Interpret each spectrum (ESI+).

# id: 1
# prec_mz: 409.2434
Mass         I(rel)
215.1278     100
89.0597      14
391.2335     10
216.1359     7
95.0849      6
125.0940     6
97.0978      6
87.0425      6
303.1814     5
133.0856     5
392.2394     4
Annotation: Ion formula C19H37O9+; adduct and structure open. This scan alone may not settle the call. RT 177 s.

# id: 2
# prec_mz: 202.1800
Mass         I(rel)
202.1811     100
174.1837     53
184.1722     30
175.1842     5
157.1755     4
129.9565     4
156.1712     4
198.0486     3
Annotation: Neutral losses: CO to 174.1837. By mass alone: 174.1837 C10H24NO+. RT 203 s.

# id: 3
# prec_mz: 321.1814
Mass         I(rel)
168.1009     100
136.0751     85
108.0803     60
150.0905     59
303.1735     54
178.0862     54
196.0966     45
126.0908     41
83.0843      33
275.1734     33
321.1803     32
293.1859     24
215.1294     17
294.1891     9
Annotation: Tentative composition C17H25N2O4+. Confidence 0.56. RT 172 s.

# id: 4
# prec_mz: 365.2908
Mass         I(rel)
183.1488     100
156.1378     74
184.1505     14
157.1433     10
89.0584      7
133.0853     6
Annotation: Tentative composition C20H37N4O2+. This ion alone may not settle the call. Confidence 0.85. RT 170 s.

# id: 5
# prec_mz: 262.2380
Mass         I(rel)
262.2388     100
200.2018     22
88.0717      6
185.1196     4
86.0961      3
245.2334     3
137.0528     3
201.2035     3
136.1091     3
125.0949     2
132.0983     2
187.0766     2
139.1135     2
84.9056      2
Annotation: By mass alone: 86.0961 C5H12N+. RT 175 s.

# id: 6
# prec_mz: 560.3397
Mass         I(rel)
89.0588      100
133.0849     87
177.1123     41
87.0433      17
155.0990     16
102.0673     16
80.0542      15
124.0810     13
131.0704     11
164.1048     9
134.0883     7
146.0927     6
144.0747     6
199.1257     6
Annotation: By mass alone: 133.0849 C6H13O3+, 89.0588 C4H9O2+, 87.0433 C4H7O2+. RT 172 s.

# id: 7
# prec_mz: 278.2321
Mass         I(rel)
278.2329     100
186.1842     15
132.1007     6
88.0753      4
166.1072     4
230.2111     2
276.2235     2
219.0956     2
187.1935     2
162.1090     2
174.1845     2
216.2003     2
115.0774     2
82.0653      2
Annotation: Candidate ion formulas, none certain: C14H32NO4+ (score 0.34, explains 43%). By mass alone: 174.1845 C10H24NO+, 132.1007 C6H14NO2+, 88.0753 C4H10NO+. RT 174 s.

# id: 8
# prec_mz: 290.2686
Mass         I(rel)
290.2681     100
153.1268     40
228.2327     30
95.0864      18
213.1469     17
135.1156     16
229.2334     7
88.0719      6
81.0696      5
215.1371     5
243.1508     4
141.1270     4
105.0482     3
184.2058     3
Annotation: Tentative composition C16H36NO3+. This scan alone may not settle the call. RT 199 s.

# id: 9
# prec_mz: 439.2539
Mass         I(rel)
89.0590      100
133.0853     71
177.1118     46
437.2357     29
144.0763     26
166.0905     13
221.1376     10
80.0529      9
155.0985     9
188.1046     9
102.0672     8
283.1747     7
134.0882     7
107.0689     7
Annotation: By mass alone: 144.0763 C5H10N3O2+, 133.0853 C6H13O3+, 89.0590 C4H9O2+. RT 168 s.

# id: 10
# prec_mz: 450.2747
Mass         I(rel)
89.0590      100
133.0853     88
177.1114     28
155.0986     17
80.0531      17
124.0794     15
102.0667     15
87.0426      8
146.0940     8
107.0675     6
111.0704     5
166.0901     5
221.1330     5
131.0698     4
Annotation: By mass alone: 133.0853 C6H13O3+, 89.0590 C4H9O2+. RT 168 s.

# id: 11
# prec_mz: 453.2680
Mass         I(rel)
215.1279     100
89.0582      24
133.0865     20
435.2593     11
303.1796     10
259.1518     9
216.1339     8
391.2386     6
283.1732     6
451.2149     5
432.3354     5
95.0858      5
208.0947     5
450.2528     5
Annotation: Tentative composition C21H41O10+. This scan alone may not settle the call. RT 178 s.

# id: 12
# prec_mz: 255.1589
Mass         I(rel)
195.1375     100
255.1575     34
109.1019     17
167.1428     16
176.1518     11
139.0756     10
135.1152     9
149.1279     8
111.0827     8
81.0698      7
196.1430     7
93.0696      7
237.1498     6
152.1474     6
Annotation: Tentative composition C14H23O4+. This scan alone may not settle the call. Confidence 0.81. RT 204 s.

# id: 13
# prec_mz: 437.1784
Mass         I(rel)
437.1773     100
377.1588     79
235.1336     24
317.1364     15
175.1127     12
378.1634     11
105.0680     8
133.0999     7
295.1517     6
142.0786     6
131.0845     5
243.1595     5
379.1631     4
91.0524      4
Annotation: Likely formula C20H30O9 ([M+Na]+, ion C20H30NaO9+). RT 194 s.

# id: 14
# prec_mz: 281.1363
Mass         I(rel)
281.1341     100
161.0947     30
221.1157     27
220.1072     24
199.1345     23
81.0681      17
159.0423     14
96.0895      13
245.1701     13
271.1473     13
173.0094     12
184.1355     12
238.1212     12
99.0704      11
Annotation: Tentative composition C13H22NaO5+. This scan alone may not settle the call. RT 190 s.

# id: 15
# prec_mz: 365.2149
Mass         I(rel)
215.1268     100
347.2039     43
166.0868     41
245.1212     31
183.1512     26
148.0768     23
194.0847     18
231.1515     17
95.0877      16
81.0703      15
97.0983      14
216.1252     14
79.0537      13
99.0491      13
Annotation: By mass alone: 79.0537 C6H7+. RT 176 s.

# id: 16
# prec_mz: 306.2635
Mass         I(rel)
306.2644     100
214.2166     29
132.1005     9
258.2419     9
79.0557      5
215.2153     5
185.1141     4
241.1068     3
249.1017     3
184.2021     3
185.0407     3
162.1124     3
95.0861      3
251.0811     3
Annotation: No annotation. RT 201 s.

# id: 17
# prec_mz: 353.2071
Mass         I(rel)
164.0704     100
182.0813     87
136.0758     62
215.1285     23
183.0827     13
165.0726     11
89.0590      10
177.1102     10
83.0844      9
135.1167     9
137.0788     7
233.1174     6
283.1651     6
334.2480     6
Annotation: Tentative composition C18H29N2O5+. This scan alone may not settle the call. Confidence 0.75. RT 174 s.
Candidates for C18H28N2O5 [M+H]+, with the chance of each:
- CC(C)(C)OC(=O)NC(C=CC(=O)OC1CCC1)CC1CCNC1=O 0.19
- other 0.81

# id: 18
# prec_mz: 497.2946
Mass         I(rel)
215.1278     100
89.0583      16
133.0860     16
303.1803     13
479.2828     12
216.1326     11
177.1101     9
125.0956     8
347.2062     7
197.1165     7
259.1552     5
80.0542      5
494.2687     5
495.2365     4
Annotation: Tentative composition C23H45O11+. This scan alone may not settle the call. RT 179 s.

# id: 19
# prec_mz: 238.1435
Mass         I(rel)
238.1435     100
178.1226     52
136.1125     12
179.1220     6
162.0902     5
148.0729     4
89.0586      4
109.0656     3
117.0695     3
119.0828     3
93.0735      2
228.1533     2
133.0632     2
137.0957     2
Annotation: Likely formula C13H19NO3 ([M+H]+, ion C13H20NO3+). This scan alone may not settle the call. Confidence 0.83. RT 204 s.

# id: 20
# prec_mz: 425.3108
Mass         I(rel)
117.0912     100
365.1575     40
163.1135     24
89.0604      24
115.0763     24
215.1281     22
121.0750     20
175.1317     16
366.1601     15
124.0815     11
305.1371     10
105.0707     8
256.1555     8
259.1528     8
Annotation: Tentatively PPG (7), CC(O)COC(C)COC(C)COC(C)COC(C)COC(C)COC(C)CO (C21H44O8, [M+H]+). RT 188 s.

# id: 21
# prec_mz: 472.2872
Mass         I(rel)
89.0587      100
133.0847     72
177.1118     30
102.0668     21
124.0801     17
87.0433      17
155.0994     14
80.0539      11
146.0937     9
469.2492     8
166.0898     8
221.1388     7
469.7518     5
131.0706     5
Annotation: By mass alone: 133.0847 C6H13O3+, 89.0587 C4H9O2+, 87.0433 C4H7O2+. RT 169 s.

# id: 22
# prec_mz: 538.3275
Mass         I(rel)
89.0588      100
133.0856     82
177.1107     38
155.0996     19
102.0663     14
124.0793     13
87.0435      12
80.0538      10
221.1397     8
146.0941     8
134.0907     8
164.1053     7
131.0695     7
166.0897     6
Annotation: By mass alone: 133.0856 C6H13O3+, 89.0588 C4H9O2+, 87.0435 C4H7O2+. RT 171 s.

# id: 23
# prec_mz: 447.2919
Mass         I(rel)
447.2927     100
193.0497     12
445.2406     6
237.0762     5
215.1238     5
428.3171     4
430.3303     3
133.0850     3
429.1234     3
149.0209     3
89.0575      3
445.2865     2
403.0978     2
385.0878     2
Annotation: Tentative composition C21H44NaO8+. This ion alone may not settle the call. RT 190 s.

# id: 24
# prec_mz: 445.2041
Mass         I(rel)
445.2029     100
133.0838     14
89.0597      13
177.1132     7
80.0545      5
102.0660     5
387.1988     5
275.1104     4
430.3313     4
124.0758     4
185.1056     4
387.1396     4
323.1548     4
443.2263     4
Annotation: By mass alone: 102.0660 C3H8N3O+, 89.0597 C4H9O2+. RT 177 s.

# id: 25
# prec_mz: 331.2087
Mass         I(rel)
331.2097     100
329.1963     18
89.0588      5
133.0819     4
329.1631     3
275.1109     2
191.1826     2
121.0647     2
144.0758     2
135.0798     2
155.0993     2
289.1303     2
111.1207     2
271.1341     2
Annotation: By mass alone: 144.0758 C5H10N3O2+, 135.0798 C9H11O+, 89.0588 C4H9O2+. RT 170 s.

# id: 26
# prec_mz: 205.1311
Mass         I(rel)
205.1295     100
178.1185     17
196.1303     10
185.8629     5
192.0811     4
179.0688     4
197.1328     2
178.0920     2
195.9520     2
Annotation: Ion formula C10H18N2NaO+; adduct and structure open. This scan alone may not settle the call. RT 171 s.

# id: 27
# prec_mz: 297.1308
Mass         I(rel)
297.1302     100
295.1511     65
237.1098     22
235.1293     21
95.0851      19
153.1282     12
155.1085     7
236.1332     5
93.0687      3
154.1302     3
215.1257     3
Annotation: Likely formula C13H22O6 ([M+Na]+, ion C13H22NaO6+). RT 198 s.

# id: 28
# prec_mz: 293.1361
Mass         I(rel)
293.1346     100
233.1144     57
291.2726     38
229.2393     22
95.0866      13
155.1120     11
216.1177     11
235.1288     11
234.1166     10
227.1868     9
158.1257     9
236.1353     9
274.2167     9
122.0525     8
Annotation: Tentative composition C14H22NaO5+. RT 194 s.

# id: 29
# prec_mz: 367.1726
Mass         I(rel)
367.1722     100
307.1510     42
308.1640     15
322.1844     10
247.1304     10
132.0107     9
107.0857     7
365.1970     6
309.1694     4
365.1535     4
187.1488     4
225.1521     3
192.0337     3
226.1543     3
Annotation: Tentative composition C17H28NaO7+. RT 201 s.

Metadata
Species: Homo sapiens
Acquired on: maXis
Preparation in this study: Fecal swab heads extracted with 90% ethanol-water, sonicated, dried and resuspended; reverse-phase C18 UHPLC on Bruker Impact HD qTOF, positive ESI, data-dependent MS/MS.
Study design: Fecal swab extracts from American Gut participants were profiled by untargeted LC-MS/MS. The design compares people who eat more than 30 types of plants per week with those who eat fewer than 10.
Run details: extract: 90% ethanol-water; material: feces (swab extract)
Dataset: AMG Veg 500 09222016
Tags: fecal, American Gut, plant eaters
MassIVE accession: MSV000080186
